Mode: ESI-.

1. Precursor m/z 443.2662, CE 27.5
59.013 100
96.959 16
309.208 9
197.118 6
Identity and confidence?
Formula candidates: C24H35N4O4- 0.26.

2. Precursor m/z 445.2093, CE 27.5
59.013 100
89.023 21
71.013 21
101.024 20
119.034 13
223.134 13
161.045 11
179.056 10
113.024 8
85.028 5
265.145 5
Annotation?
Tentative composition C21H33O10-. The call may need more than this one scan.

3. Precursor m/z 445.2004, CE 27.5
152.995 100 C3H6O5P-
78.958 53
445.201 12 C21H34O8P- (precursor)
96.969 7
171.006 5 C3H8O6P-
Annotation?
Tentatively the lipid LPA 18:4;O (C21H35O8P, [M-H]-). (p = 0.65).

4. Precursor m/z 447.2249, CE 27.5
211.134 100 C12H19O3-
253.093 11 C9H17O8-
59.013 10
212.137 7
183.139 6 C11H19O2-
447.224 5 C21H35O10- (precursor)
71.013 5
89.023 4
101.023 4
Identity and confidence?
C21H35O10-; most likely C21H36O10 as [M-H]-. No structure assigned. (p = 0.86).

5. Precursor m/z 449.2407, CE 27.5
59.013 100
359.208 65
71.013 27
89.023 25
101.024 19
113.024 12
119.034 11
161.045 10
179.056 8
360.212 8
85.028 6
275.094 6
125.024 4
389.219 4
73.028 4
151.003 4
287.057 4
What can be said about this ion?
Formula candidates: C22H33N4O6- 0.20.

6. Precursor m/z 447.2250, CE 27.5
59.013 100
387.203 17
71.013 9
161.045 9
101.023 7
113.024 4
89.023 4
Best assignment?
Formula candidates: C22H31N4O6- 0.38. Mass differences fit C2H4O2 to 387.203.

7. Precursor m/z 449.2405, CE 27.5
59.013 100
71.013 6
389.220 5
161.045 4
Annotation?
Formula candidates: C22H33N4O6- 0.22.

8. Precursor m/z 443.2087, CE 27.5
443.208 100 C25H31O7- (precursor)
289.145 14 C17H21O4-
258.127 12 C16H18O3-•
190.027 11 C10H6O4-•
399.219 11 C24H31O5- loss of CO2
189.019 10
122.037 8 C7H6O2-•
135.045 7 C8H7O2-
300.101 6 C17H16O5-•
148.052 5
271.135 5 C17H19O3-
203.035 5 C11H7O4-
381.208 4 C24H29O4- loss of CH2O3
217.123 4 C14H17O2-
136.016 3 C7H4O3-•
159.045 3 C10H7O2-
355.230 3 C23H31O3- loss of C2O4
59.013 3
108.021 3
161.060 3 C10H9O2-
177.019 2 C9H5O4-
229.124 2 C15H17O2-
187.040 2 C11H7O3-
259.132 2
243.103 2 C15H15O3-
425.199 2 C25H29O6- loss of H2O
255.103 2 C16H15O3-
124.016 2
174.032 2
363.199 2 C24H27O3- loss of CH4O4
245.155 2 C16H21O2-
290.149 2
400.222 2
146.037 2 C9H6O2-•
175.040 2 C10H7O3-
185.060 2
Identity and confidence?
Tentative composition C25H31O7-. (p = 0.55).

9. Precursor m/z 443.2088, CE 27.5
443.209 100 C25H31O7- (precursor)
203.035 60 C11H7O4-
271.135 22 C17H19O3-
189.019 15
201.056 8 C12H9O3-
289.145 7 C17H21O4-
190.027 6 C10H6O4-•
381.209 6 C24H29O4- loss of CH2O3
333.135 6 C18H21O6-
332.128 5
146.037 5
399.218 5 C24H31O5- loss of CO2
122.037 4
159.045 4 C10H7O2-
59.013 4
315.125 4 C18H19O5-
204.038 3
187.039 2
245.155 2 C16H21O2-
272.138 2
Annotation?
Tentative composition C25H31O7-. (p = 0.70).

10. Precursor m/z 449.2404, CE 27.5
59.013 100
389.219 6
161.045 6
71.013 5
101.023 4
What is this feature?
Formula candidates: C22H33N4O6- 0.18.

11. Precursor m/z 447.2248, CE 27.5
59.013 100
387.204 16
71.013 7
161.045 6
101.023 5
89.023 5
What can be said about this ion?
Formula candidates: C22H31N4O6- 0.36. Mass differences fit C2H4O2 to 387.204.

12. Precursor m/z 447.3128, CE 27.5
447.313 100 C27H43O5- (precursor)
145.029 61 C9H5O2-
117.034 24
119.049 8
121.029 7 C7H5O2-
59.013 7
163.040 4 C9H7O3-
146.032 3
279.234 3 C18H31O2-
Identity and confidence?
Tentative composition C27H43O5-. (p = 0.59).

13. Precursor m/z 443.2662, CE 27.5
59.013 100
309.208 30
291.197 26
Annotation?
Formula candidates: C24H35N4O4- 0.20.

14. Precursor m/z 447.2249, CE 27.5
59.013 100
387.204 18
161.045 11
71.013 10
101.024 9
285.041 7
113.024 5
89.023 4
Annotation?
Formula candidates: C22H31N4O6- 0.37. Mass differences fit C2H4O2 to 387.204.

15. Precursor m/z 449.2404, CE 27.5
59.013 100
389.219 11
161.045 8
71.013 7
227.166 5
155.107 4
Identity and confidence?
Formula candidates: C22H33N4O6- 0.12.

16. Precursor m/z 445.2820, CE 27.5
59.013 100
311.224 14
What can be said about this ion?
Formula candidates: C24H37N4O4- 0.33.

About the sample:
Source given for the study: Macadamia ternifolia
MS platform: Q Exactive
Title: Reference metabolome of Macadamia ternifolia, several tissues, redundant spectra removed
